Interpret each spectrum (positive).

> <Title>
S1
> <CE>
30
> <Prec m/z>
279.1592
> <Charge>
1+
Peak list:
149.0234 <100> "C8H5O3+"
98.9759 <21>
116.9863 <14>
57.0708 <13> "C4H9+"
177.0434 <7>
134.9966 <7>
176.9843 <4>
167.0339 <4>
58.9148 <3>
//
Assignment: Ion C16H23O4+, likely [M+H]+ of C16H22O4; structure open. Class: Benzene and substituted derivatives. Observed at 4.7 min.
Chance of each structure for C16H22O4 [M+H]+: 0.30 MEHP, CCCCC(CC)COC(=O)c1ccccc1C(=O)O; 0.08 Dibutyl phthalate, CCCCOC(=O)c1ccccc1C(=O)OCCCC; 0.06 Octyl hydrogen phthalate, CCCCCCCCOC(=O)c1ccccc1C(=O)O; 0.04 Diisobutyl phthalate, CC(C)COC(=O)c1ccccc1C(=O)OCC(C)C; 0.52 something else

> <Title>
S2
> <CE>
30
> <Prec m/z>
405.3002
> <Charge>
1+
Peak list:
71.0864 <100> "C5H11+"
149.0238 <97> "C8H5O3+"
57.0708 <82> "C4H9+"
55.9630 <62>
//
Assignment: Tentatively 2-O-(7-methyloctyl) 1-O-octyl benzene-1,2-dicarboxylate, CCCCCCCCOC(=O)c1ccccc1C(=O)OCCCCCCC(C)C or a related isomer (C25H40O4, [M+H]+). Class: Benzene and substituted derivatives. Observed at 4.7 min.
Chance of each structure for C25H40O4 [M+H]+: 0.30 CC(C)CCCCCCOC(=O)c1ccccc1C(=O)OCCCCCC(C)C; 0.10 CCCCC(CC)COC(=O)c1ccccc1C(=O)OCCCCCCC(C)C; 0.08 2-(15-methylhexadecoxycarbonyl)benzoic acid, CC(C)CCCCCCCCCCCCCCOC(=O)c1ccccc1C(=O)O; 0.06 2-O-(7-methyloctyl) 1-O-octyl benzene-1,2-dicarboxylate, CCCCCCCCOC(=O)c1ccccc1C(=O)OCCCCCCC(C)C; 0.05 CC(C)CCCCCCCCCCOC(=O)c1ccccc1C(=O)OCC(C)C; 0.41 something else

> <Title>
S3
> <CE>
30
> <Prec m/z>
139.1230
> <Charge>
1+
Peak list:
139.1230 <100> "precursor"
110.0843 <5>
83.0612 <4> "C4H7N2+ (loss of C4H8)"
109.0766 <1> "C6H9N2+ (loss of C2H6)"
121.0398 <1>
//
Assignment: Ion C8H15N2+, likely [M+H]+ of C8H14N2; structure open. Observed at 4.7 min.

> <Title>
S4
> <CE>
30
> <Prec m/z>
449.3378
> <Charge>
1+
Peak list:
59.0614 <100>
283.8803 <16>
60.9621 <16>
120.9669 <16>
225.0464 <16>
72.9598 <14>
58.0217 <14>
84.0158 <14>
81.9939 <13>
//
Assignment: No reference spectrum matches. Tentative formulas, best first: C26H45N2O4+ 0.12. Observed at 4.8 min.

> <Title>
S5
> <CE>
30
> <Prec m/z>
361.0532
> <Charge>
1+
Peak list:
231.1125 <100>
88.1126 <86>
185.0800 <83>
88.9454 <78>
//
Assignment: Ion formula probably C12H18KO10+. Another ion of the same compound would help confirm this. Some main peaks are unassigned, so the spectrum may be mixed. Observed at 4.8 min.

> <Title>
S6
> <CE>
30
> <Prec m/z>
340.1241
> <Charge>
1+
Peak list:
161.0443 <100> "C6H9O5+"
138.0152 <37>
113.0242 <36> "C5H5O3+"
92.9760 <35>
88.9757 <31>
//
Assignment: Ion formula probably C12H22NO10+. Another ion of the same compound would help confirm this. Observed at 4.8 min.

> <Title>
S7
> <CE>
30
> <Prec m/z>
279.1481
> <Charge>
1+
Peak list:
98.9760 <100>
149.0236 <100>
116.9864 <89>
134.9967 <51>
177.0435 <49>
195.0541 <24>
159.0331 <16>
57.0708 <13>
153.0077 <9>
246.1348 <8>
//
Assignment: Reads as calcium adduct ion (CaC11H27O5+). The spectrum may be mixed. Observed at 4.8 min.

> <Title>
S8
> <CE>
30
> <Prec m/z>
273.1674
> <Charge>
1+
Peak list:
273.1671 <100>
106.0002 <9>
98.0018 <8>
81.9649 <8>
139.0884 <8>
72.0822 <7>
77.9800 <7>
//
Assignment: Ion formula probably C12H26NaO5+. Another ion of the same compound would help confirm this. Observed at 4.8 min.

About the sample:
Source: Homo sapiens
MS platform: Thermo Q Exactive Orbitrap
Clinical group: MSUD after liver transplant
Extract: methanol
Method: reversed-phase C18, positive mode
Material: whole blood
Sample metadata: disease state: MSUD with transplant; sample source: Whole blood
Study: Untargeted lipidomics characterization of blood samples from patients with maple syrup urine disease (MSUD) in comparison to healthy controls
